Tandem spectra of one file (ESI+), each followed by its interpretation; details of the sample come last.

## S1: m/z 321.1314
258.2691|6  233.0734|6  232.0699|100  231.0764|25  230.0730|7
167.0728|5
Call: Composition C12H26KO7+; not identified further. Another ion of the same compound would help confirm this. It comes off at 2.2 min.

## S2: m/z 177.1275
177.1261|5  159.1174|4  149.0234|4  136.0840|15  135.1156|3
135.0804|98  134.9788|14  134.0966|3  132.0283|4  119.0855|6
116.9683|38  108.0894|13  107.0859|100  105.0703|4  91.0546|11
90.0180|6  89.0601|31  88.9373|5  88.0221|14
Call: Likely formula C12H16O ([M+H]+, ion C12H17O+). It comes off at 2.3 min.
Peak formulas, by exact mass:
  177.1261 C12H17O+ precursor
  135.0804 C9H11O+
  119.0855 C9H11+
  107.0859 C8H11+
  91.0546 C7H7+

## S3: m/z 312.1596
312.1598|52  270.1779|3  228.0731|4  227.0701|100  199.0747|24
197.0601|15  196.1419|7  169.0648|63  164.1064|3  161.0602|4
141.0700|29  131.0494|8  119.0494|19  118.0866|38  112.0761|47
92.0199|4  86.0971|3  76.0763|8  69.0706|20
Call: Tentatively Piperettine, O=C(C=CC=CC=Cc1ccc2c(c1)OCO2)N1CCCCC1 (C19H21NO3, [M+H]+). Class: Benzodioxoles. It comes off at 2.3 min.
Ranked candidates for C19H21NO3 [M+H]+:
  Piperettine, O=C(C=CC=CC=Cc1ccc2c(c1)OCO2)N1CCCCC1 (0.69)
  not listed (0.31)
Peak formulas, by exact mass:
  312.1598 C19H22NO3+ precursor
  227.0701 C14H11O3+
  197.0601 C13H9O2+
  169.0648 C12H9O+
  141.0700 C11H9+
  131.0494 C9H7O+
  119.0494 C8H7O+
  118.0866 C5H12NO2+
  112.0761 C6H10NO+
  76.0763 C3H10NO+
  69.0706 C5H9+

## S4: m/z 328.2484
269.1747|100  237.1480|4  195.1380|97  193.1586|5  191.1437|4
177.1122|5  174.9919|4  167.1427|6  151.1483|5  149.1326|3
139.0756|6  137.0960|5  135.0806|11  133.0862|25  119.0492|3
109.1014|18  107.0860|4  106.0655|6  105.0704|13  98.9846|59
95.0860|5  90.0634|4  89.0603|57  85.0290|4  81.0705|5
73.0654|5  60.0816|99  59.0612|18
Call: Ion formula probably C18H34NO4+. This scan alone may not settle the call. It comes off at 2.3 min.
Peak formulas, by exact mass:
  195.1380 C12H19O2+
  193.1586 C13H21O+
  167.1427 C11H19O+
  151.1483 C11H19+
  139.0756 C8H11O2+
  137.0960 C9H13O+
  135.0806 C9H11O+
  109.1014 C8H13+
  107.0860 C8H11+
  106.0655 C7H8N+
  105.0704 C8H9+
  95.0860 C7H11+
  81.0705 C6H9+
  73.0654 C4H9O+
  60.0816 C3H10N+

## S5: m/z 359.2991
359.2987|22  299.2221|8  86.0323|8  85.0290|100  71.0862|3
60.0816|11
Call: Composition C20H40NO4+; not identified further. Class: Fatty Acyls. The selected precursor is its M+1 isotope peak. It comes off at 2.3 min.

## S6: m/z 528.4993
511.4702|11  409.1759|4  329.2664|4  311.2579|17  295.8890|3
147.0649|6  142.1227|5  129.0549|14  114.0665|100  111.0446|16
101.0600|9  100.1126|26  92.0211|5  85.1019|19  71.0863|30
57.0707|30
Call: Ion formula probably C32H66NO4+. Class: Fatty Acyls. It comes off at 2.4 min.
Peak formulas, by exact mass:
  147.0649 C6H11O4+
  129.0549 C6H9O3+
  111.0446 C6H7O2+
  101.0600 C5H9O2+
  85.1019 C6H13+
  71.0863 C5H11+
  57.0707 C4H9+

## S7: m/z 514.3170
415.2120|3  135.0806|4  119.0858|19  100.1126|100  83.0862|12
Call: Ion formula probably C30H44NO6+. It comes off at 2.4 min.
Peak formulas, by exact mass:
  119.0858 C9H11+
  100.1126 C6H14N+
  83.0862 C6H11+

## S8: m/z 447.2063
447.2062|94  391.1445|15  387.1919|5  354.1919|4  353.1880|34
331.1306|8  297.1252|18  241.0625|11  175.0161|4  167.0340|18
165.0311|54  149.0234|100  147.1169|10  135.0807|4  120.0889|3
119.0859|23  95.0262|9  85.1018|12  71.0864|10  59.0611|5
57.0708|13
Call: Neutral losses: C4H8 to 391.1445. By mass alone: 147.1169 C11H15+, 119.0859 C9H11+, 85.1018 C6H13+. It comes off at 2.4 min.

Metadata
MS platform: Q-Exactive MS
Study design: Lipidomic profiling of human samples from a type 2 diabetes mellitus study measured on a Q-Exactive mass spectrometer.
Run type: pooled QC
Title: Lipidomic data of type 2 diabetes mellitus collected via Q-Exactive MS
